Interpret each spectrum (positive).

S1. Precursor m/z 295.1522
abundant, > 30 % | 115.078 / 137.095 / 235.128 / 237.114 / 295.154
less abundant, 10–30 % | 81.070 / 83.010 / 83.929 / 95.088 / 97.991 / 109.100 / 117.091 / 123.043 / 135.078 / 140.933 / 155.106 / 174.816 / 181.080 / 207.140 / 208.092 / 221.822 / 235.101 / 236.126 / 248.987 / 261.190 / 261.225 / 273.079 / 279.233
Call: Tentative composition C14H24NaO5+. RT 359 s.

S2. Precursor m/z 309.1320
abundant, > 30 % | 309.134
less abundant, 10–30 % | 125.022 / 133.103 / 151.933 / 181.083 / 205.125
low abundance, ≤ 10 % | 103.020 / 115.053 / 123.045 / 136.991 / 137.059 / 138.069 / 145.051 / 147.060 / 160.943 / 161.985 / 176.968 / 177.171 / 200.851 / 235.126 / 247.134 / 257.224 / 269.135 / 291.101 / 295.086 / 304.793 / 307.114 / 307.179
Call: Unknown. RT 360 s.

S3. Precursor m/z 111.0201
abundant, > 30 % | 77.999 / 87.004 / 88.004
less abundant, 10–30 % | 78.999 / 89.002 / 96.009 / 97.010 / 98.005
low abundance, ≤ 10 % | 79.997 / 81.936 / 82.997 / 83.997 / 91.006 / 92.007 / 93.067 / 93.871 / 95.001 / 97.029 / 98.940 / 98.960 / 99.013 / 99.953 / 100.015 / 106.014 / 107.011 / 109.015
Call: Low-mass fragments fit 96.009 C4H2NO2+. RT 361 s.

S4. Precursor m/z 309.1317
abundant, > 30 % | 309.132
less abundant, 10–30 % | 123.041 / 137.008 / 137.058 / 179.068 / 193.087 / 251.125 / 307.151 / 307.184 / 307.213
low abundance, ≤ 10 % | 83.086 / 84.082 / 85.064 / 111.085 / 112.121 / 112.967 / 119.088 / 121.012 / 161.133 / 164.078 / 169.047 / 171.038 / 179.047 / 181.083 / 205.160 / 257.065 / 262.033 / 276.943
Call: Tentative composition C11H21N2O8+. The call may need more than this one scan. RT 365 s.

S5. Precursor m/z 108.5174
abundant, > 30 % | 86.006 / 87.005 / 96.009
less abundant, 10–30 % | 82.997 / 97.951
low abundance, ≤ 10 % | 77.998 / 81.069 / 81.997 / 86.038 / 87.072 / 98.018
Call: No confident match or formula. RT 366 s.

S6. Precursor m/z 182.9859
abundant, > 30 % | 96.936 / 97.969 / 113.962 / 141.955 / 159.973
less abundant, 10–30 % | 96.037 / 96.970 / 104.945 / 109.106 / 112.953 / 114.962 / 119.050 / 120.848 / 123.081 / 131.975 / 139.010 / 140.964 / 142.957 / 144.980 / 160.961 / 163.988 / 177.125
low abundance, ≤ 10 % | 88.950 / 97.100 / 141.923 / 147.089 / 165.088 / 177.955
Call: Likely inorganic or metal-containing ion. RT 366 s.

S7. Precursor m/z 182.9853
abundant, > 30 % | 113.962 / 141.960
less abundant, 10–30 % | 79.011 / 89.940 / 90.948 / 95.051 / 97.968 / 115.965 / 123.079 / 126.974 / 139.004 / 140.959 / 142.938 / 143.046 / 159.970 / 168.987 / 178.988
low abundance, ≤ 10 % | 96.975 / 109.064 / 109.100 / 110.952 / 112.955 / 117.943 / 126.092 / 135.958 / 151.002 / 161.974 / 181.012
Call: Likely inorganic or metal-containing ion. RT 368 s.

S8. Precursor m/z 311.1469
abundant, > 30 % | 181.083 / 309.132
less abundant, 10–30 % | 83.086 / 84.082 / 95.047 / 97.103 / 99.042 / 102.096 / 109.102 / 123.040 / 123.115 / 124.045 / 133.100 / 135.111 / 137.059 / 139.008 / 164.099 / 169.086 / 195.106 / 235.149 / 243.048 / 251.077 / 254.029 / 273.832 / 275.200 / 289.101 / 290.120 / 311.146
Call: Low-mass fragments fit 109.102 C8H13+, 83.086 C6H11+. RT 372 s.

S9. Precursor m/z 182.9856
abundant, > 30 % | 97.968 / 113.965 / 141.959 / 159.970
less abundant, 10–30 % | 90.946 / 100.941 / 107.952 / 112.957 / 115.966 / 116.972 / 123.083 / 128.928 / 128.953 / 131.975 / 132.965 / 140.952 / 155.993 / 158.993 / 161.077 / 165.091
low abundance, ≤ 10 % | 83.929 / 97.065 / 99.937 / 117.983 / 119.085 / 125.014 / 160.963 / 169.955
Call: Likely inorganic or metal-containing ion. RT 372 s.

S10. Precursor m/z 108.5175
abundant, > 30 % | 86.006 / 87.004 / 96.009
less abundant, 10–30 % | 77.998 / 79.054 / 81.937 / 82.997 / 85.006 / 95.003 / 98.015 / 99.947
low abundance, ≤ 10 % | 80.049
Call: Not annotated. RT 373 s.

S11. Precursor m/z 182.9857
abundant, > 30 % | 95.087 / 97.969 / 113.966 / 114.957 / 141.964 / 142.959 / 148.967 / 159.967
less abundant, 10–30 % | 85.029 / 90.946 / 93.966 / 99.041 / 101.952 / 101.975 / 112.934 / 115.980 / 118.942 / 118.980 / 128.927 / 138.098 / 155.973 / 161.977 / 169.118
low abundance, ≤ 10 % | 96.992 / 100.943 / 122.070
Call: Likely inorganic or metal-containing ion. RT 374 s.

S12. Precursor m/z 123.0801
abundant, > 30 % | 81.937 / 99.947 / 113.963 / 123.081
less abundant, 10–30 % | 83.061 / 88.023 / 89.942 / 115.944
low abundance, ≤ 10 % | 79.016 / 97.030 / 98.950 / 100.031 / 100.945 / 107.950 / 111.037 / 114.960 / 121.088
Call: Tentative composition C8H11O+. A better scan would help confirm this. RT 374 s.

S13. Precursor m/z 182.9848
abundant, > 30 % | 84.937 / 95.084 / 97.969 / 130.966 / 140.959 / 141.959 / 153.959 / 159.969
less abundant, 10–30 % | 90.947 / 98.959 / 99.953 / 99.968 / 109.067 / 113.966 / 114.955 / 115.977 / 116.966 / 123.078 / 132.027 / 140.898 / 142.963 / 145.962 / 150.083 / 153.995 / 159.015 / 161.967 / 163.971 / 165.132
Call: Likely inorganic or metal-containing ion. RT 375 s.

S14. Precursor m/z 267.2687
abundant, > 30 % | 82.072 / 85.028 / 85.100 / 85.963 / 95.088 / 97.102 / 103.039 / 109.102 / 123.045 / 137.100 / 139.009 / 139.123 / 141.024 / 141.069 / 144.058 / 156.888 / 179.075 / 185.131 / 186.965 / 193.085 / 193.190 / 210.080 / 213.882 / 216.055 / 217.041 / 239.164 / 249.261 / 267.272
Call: Tentative composition C18H35O+. Much of the strong signal is not assigned to this ion. RT 376 s.

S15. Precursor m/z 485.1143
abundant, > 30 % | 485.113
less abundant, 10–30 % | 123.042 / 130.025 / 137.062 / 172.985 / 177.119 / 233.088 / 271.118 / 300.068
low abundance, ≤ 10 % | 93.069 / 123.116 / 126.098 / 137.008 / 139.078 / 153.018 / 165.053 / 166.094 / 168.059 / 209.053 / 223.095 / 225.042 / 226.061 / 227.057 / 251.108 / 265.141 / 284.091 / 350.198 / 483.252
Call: Tentative composition C23H21F3N2NaO3S+. Another ion of the same compound would help confirm this. RT 378 s.

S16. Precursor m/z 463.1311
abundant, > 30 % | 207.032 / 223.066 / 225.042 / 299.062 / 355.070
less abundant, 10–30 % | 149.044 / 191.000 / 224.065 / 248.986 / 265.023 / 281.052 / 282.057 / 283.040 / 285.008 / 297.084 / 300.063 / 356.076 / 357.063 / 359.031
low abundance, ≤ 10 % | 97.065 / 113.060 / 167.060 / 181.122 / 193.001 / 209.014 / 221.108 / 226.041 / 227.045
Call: Low-mass fragments fit 113.060 C6H9O2+. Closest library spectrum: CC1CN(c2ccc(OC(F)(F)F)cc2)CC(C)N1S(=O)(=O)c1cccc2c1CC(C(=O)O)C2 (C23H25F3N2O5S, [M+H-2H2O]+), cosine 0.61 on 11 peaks; too weak to name it. RT 379 s.

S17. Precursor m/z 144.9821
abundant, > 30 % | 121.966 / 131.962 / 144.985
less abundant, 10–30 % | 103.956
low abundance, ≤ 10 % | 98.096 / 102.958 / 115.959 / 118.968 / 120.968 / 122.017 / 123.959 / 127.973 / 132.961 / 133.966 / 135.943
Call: Likely inorganic or metal-containing ion. RT 379 s.

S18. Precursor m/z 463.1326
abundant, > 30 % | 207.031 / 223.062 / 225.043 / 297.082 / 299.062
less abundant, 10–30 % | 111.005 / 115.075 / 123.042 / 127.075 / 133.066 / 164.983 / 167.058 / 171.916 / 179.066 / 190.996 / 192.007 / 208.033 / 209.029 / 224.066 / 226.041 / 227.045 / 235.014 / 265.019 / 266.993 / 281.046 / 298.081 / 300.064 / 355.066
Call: Tentative composition C23H22F3N2O3S+. RT 380 s.

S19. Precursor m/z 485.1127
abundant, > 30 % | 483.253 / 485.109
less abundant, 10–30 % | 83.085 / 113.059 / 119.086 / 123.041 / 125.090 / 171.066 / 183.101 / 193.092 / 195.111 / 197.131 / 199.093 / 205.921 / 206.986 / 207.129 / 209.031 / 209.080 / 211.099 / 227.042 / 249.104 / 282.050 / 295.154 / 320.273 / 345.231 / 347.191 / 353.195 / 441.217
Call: Tentative composition C23H21F3N2NaO3S+. Another ion of the same compound would help confirm this. RT 380 s.

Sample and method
Acquired on: maXis
Run type: blank
Method: maXis
Title: UCSF E lenta cultures of 30 isolates
Tags: culture
Accession: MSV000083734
